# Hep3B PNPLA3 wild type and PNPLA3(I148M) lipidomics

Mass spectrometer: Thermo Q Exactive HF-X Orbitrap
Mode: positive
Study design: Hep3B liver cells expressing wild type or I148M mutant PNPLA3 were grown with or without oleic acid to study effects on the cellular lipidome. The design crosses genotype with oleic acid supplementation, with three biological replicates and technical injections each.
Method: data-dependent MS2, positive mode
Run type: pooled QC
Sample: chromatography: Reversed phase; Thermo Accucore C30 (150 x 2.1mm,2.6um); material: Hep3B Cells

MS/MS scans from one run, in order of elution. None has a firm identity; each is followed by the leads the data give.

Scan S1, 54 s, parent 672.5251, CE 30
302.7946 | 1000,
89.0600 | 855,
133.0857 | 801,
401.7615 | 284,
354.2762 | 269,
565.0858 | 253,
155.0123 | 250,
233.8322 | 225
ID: No confident formula. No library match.

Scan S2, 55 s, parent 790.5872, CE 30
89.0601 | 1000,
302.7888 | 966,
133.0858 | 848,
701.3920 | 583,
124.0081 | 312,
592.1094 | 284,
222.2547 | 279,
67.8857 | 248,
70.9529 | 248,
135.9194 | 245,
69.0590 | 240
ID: No confident formula. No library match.

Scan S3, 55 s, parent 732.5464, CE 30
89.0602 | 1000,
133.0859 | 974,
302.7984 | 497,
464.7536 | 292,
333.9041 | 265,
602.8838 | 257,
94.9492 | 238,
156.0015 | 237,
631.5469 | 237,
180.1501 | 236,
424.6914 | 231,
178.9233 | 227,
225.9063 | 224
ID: Tentative composition C36H78NO13+. This scan alone may not settle the call. Much of the strong signal is not assigned to this ion.

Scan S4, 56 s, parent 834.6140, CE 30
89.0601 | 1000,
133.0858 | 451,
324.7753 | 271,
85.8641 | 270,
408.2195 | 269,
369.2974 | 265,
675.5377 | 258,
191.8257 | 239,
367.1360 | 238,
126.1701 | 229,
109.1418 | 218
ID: No confident formula. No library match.

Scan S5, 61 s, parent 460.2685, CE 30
119.0855 | 1000 <C9H11+>,
135.0805 | 261 <C9H11O+>,
302.7900 | 107,
62.0469 | 55,
385.8947 | 50,
317.7824 | 45
ID: Tentative composition C26H38NO6+.

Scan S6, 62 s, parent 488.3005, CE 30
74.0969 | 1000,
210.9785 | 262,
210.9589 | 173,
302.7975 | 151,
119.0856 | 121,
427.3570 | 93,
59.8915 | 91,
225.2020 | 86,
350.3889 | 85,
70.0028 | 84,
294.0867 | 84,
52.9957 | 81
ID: No confident formula. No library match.

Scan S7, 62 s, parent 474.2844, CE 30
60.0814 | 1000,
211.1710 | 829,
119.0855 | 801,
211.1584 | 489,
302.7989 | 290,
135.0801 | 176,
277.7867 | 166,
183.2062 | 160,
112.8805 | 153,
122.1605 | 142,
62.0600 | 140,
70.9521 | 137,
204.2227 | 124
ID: Tentative composition C27H40NO6+.

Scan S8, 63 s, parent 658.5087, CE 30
89.0600 | 1000 <C4H9O2+>,
133.0858 | 803 <C6H13O3+>,
302.7891 | 498,
92.9181 | 137,
100.9157 | 126,
56.9983 | 119,
139.9367 | 119,
172.1572 | 114,
95.0228 | 108
ID: Tentative composition C33H72NO11+.
Possible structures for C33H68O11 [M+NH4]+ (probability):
  C13-Alcohol-10-ethoxylate, CCCCCCCCCCCCCOCCOCCOCCOCCOCCOCCOCCOCCOCCOCCO 0.22
  not listed 0.78
